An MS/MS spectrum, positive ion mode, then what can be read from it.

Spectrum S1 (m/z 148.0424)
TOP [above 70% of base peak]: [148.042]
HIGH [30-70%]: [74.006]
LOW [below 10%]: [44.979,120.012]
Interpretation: Ion C5H10NO2S+, likely [M+H]+ of C5H9NO2S; structure open. Likely class: Carboxylic acids and derivatives.
Chance of each structure for C5H9NO2S [M+H]+: thiomorpholine-3-carboxylic acid, O=C(O)C1CSCCN1, p=0.35 | ethyl 2-(methylamino)-2-sulfanylideneacetate, CCOC(=O)C(=S)NC, p=0.05 | ethyl 2-imino-2-methylsulfanylacetate, CCOC(=O)C(=N)SC, p=0.04 | something else, p=0.56
Peaks: 44.979: CHS+ | 74.006: C2H4NS+ loss of C3H6O2 | 120.012: C3H6NO2S+ loss of C2H4 | 148.042: precursor
